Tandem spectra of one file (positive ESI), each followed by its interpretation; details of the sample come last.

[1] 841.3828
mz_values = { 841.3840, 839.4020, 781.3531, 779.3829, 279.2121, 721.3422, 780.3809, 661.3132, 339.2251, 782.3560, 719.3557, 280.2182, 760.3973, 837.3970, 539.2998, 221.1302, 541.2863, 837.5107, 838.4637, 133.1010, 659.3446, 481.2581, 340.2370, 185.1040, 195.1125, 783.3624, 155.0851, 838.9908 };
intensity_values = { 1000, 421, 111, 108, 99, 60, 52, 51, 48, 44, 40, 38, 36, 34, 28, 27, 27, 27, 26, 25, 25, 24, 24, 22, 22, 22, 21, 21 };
assignment = ["C41H54N8NaO10+ precursor", "", "C40H50N6NaO9+ loss of CH4N2O", "C40H52N8NaO7+ loss of CH2O3", "C10H27N6O3+", "", "", "", "", "", "", "", "C40H54N7O8+ loss of CNNaO2", "", "", "", "", "", "", "C10H13+", "", "", "", "", "C10H15N2O2+", "C40H52N6NaO9+ loss of CH2N2O", "C12H11+", ""]
Interpretation: Tentative composition C41H54N8NaO10+. A better scan would help confirm this. Estimated probability 0.76. RT 6.0 min.

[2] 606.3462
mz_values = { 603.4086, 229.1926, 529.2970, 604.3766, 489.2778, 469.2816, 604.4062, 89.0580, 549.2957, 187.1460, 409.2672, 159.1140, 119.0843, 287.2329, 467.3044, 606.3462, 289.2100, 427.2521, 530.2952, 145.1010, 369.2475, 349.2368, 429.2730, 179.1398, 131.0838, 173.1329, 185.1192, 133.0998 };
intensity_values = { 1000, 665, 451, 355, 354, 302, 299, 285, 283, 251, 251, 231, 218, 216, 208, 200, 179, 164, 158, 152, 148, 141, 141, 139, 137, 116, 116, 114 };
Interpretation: Tentative composition C29H52NO12+. A better scan would help confirm this. Much of the strong signal is not assigned to this ion. RT 6.0 min.

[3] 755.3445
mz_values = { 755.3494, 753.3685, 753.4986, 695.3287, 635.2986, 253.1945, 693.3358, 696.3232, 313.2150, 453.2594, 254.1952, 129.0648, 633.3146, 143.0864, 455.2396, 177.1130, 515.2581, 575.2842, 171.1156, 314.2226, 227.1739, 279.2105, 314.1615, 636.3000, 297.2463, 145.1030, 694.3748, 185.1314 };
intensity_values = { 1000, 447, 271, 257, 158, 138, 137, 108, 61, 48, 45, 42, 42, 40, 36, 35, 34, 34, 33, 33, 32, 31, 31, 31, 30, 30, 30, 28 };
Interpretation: Fragments with one fitting formula: 129.0648 C5H9N2O2+. RT 5.9 min.

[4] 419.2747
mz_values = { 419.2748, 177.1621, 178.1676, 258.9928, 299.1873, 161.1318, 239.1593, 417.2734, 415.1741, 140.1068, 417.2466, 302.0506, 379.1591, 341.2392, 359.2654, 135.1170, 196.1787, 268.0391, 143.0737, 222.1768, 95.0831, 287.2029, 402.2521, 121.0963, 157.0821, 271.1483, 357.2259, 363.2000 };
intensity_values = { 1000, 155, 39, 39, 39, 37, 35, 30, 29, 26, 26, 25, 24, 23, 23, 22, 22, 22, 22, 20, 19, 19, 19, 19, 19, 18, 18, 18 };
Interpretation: Fragments with one fitting formula: 161.1318 C12H17+, 135.1170 C10H15+, 121.0963 C4H13N2O2+. RT 6.0 min.

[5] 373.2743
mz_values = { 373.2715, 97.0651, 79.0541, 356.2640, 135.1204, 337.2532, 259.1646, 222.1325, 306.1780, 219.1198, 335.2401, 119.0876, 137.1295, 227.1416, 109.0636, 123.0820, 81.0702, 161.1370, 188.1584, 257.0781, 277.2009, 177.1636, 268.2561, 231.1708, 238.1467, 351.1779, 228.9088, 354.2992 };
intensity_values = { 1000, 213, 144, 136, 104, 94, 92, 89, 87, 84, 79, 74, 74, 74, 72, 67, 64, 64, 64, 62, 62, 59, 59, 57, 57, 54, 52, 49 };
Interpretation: Composition C24H37O3+; not identified further. RT 6.0 min.

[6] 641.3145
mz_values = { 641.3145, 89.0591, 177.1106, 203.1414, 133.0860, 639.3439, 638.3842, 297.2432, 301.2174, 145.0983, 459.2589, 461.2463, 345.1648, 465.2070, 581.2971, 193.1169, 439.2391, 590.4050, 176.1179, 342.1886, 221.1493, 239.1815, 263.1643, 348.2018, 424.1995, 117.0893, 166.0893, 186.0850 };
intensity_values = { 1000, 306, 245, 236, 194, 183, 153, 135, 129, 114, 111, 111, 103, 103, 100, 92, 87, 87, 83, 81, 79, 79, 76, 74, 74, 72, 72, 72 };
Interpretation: Fragments with one fitting formula: 133.0860 C6H13O3+, 89.0591 C4H9O2+. RT 5.9 min.

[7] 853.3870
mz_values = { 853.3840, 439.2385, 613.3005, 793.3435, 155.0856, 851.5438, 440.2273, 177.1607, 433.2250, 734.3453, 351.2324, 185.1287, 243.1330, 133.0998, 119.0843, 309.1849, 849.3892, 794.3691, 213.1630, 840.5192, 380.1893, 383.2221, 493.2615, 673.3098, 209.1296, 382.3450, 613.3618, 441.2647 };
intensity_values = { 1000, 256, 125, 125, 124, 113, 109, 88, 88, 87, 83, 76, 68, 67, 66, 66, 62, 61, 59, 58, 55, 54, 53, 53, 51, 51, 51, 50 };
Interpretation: Fragments with one fitting formula: 155.0856 C12H11+. RT 6.0 min.

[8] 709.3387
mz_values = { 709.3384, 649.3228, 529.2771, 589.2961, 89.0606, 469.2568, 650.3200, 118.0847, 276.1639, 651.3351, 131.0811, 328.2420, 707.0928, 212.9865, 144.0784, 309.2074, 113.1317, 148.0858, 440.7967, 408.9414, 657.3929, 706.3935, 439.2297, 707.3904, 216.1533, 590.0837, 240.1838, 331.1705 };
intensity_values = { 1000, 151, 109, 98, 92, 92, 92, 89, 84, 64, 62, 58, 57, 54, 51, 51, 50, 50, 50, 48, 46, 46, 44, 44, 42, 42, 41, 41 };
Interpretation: Tentative composition C34H54NaO14+. A better scan would help confirm this. RT 6.0 min.

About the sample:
Source: Homo sapiens
Acquired on: maXis
Study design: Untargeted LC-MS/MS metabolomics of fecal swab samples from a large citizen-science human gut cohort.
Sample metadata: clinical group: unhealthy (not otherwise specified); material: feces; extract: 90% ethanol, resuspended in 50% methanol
Project: AmericanGut3K dataset
